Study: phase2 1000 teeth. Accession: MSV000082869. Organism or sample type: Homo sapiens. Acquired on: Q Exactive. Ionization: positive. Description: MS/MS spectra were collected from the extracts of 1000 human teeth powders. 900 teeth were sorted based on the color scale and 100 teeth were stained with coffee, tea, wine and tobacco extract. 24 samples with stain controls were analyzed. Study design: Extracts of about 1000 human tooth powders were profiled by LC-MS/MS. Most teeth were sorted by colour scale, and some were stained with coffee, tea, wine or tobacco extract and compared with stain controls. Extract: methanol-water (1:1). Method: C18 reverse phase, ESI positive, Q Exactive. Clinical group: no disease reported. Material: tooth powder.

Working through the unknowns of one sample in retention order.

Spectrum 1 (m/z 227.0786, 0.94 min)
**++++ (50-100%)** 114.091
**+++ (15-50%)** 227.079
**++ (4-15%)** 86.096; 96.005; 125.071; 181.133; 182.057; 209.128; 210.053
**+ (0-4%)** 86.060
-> Losses from the precursor: NH3 to 210.053. Assigned ions: 210.053 C11H9NNaO2+, 182.057 C10H9NNaO+, 96.005 C2H3NNaO2+. Composition C11H12N2NaO2+; not identified further.

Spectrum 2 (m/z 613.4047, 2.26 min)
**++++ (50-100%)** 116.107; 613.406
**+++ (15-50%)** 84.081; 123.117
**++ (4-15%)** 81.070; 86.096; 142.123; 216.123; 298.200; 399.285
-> Ion C32H57N2O9+, likely [M+H]+ of C32H56N2O9; structure open. Confidence 0.77.

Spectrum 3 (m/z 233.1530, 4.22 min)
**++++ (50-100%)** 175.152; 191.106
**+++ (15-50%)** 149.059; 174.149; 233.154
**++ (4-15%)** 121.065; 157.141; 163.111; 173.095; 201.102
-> Losses from the precursor: C3H6 to 191.106. Tentative composition C15H21O2+. This spectrum alone may not be enough to confirm it. Confidence 0.84.

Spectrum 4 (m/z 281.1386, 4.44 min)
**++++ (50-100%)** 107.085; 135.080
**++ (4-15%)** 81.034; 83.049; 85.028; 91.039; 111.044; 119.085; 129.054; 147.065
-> Losses from the precursor: C6H10O4 to 135.080. By mass alone: 135.080 C9H11O+, 107.085 C8H11+, 83.049 C5H7O+. Formula candidates: C15H21O5+, score 0.39; C16H17N4O+, score 0.15.

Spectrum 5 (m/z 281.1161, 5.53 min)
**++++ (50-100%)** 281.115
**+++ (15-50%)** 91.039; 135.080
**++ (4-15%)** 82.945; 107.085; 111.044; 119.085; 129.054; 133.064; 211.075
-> Fragment formulas: 135.080 C9H11O+, 91.039 C3H7O3+. Tentative composition C18H17O3+. Confidence 0.80.

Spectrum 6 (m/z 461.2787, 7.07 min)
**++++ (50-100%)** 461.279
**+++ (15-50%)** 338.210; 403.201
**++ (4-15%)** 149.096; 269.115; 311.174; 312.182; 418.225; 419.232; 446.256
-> Losses from the precursor: C3H6 to 419.232. Main product ions: 419.232 C26H31N2O3+, 403.201 C25H27N2O3+, 338.210 C22H28NO2+, 311.174 C19H23N2O2+, 149.096 C10H13O+. Ion C29H37N2O3+, likely [M+H]+ of C29H36N2O3; structure open. Confidence 0.87.
